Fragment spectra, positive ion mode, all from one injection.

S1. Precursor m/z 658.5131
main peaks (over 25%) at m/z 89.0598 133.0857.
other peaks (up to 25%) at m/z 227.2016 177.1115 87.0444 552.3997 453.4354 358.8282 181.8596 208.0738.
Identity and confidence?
C33H72NO11+; most likely C33H68O11 as [M+NH4]+. No structure assigned. It comes off at 7.1 min.
Chance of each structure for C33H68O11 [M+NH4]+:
  C13-Alcohol-10-ethoxylate, CCCCCCCCCCCCCOCCOCCOCCOCCOCCOCCOCCOCCOCCOCCO: 0.22
  CCCCCCCCCCCC(C)OCCOCCOCCOCCOCCOCCOCCOCCOCCOCCO: 0.20
  CC(C)CCCCCCCCCCOCCOCCOCCOCCOCCOCCOCCOCCOCCOCCO: 0.05
  not listed: 0.53
Assigned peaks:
  227.2016 = C14H27O2+
  177.1115 = C8H17O4+
  133.0857 = C6H13O3+
  89.0598 = C4H9O2+
  87.0444 = C4H7O2+

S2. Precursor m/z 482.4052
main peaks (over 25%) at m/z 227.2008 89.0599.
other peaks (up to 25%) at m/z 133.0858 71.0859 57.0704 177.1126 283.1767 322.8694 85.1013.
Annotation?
[M+NH4]+ of C25H52O7; a weak lead is CCCCCCCCCCCCCOCCOCCOCCOCCOCCOCCO or something close to it. Class: Organooxygen compounds. It comes off at 7.1 min.
Chance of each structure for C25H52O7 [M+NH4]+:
  CCCCCCCCCCCCCOCCOCCOCCOCCOCCOCCO: 0.44
  CC(C)CCCCCCCCCCOCCOCCOCCOCCOCCOCCO: 0.04
  not listed: 0.52
Assigned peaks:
  227.2008 = C14H27O2+
  85.1013 = C6H13+
  71.0859 = C5H11+
  57.0704 = C4H9+

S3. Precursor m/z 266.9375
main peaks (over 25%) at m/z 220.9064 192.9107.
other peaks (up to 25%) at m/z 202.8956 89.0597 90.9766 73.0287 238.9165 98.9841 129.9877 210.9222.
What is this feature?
Likely inorganic or metal-containing ion. It comes off at 7.1 min.

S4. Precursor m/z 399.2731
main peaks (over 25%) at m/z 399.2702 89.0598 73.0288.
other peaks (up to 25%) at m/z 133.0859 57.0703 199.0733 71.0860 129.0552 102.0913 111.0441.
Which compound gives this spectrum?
Tentative composition C20H40NaO6+. This scan alone may not settle the call. It comes off at 6.9 min.
Assigned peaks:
  399.2702 = C20H40NaO6+ (precursor)
  133.0859 = C6H13O3+
  129.0552 = C6H9O3+
  111.0441 = C6H7O2+
  89.0598 = C4H9O2+
  73.0288 = C3H5O2+
  71.0860 = C5H11+
  57.0703 = C4H9+

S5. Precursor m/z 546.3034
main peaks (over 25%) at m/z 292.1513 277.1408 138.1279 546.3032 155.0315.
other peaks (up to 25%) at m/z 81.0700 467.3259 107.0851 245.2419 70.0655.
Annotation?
Tentative composition C28H45NNaO8+. This ion alone may not settle the call. It comes off at 7.0 min.
Assigned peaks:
  546.3032 = C28H45NNaO8+ (precursor)
  292.1513 = C14H23NNaO4+
  277.1408 = C14H22NaO4+
  155.0315 = C5H8NaO4+
  138.1279 = C9H16N+
  107.0851 = C8H11+
  81.0700 = C6H9+
  70.0655 = C4H8N+

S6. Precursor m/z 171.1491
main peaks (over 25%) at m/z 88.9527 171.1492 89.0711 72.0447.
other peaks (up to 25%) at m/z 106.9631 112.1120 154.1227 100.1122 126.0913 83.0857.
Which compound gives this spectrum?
Tentative composition C9H19N2O+. It comes off at 7.1 min.
Assigned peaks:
  171.1492 = C9H19N2O+ (precursor)
  154.1227 = C9H16NO+ (loss of NH3)
  126.0913 = C7H12NO+ (loss of C2H7N)
  112.1120 = C7H14N+ (loss of C2H5NO)
  100.1122 = C6H14N+ (loss of C3H5NO)
  89.0711 = C3H9N2O+ (loss of C6H10)
  83.0857 = C6H11+ (loss of C3H8N2O)
  72.0447 = C3H6NO+ (loss of C6H13N)

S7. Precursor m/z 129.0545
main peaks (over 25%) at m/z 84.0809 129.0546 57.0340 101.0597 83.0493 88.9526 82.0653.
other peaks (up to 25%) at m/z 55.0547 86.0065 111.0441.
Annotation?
Neutral losses: H2O to 111.0441, CO to 101.0597, CH2O2 to 83.0493, C2H2O3 to 55.0547. By mass alone: 111.0441 C6H7O2+, 101.0597 C5H9O2+, 83.0493 C5H7O+, 57.0340 C3H5O+, 55.0547 C4H7+. It comes off at 6.9 min.

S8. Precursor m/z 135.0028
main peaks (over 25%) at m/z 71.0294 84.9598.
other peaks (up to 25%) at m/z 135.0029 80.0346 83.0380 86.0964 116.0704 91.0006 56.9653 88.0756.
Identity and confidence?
Not annotated. It comes off at 7.0 min.

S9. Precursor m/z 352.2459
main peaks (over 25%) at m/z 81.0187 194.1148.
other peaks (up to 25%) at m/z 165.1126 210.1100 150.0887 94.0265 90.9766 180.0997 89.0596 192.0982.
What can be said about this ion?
C18H35NNaO4+; most likely C18H35NO4 as [M+Na]+. No structure assigned. It comes off at 6.9 min.
Chance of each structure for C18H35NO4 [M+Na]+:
  CCCCCCCCC1OOC(CCCCCCCC(N)=O)O1 (in silico): 0.19
  not listed: 0.81
Assigned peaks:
  210.1100 = C9H17NNaO3+
  194.1148 = C9H17NNaO2+
  180.0997 = C8H15NNaO2+
  165.1126 = C7H17O4+
  150.0887 = C7H13NNaO+
  94.0265 = C3H5NNaO+
  81.0187 = CH5O4+

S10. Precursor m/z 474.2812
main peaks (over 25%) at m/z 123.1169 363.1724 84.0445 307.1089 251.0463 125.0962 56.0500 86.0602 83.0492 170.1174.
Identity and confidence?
C22H40N3O8+; most likely C22H36N2O8 as [M+NH4]+. No structure assigned. This ion alone may not settle the call. It comes off at 7.0 min.
Assigned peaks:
  170.1174 = C9H16NO2+
  125.0962 = C8H13O+
  123.1169 = C9H15+
  86.0602 = C4H8NO+
  84.0445 = C4H6NO+
  83.0492 = C5H7O+
  56.0500 = C3H6N+

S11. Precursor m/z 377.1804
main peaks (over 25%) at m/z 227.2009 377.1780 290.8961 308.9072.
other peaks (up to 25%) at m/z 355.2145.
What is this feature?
Tentative formulas, best first: C17H29O9+ 0.27. It comes off at 7.0 min.

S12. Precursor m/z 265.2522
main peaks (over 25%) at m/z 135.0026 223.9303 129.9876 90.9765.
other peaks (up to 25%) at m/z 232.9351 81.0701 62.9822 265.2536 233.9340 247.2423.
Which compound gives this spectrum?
The ion is C18H33O+. This scan alone may not settle the call. Some main peaks are unassigned, so the spectrum may be mixed. It comes off at 7.0 min.

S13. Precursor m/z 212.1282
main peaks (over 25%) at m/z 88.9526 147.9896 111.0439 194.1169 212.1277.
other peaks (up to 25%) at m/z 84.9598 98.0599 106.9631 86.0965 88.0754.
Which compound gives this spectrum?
Tentative composition C11H18NO3+. It comes off at 7.0 min.

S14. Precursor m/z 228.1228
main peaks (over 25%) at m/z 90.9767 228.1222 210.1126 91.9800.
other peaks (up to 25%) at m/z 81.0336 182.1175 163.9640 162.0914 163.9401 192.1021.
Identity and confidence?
Tentative composition C11H18NO4+. It comes off at 7.0 min.

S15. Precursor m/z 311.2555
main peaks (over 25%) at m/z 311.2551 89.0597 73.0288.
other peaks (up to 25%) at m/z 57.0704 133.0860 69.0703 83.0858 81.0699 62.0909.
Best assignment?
Tentative composition C17H36NaO3+. It comes off at 7.0 min.
Assigned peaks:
  311.2551 = C17H36NaO3+ (precursor)
  83.0858 = C6H11+
  81.0699 = C6H9+
  73.0288 = C3H5O2+
  69.0703 = C5H9+
  57.0704 = C4H9+

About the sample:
Instrument: Q Exactive
Run details: a blank or control run
Study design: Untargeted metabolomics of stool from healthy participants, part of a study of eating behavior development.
Sample metadata: method: C18 RP-UHPLC, Q Exactive, positive mode
Study: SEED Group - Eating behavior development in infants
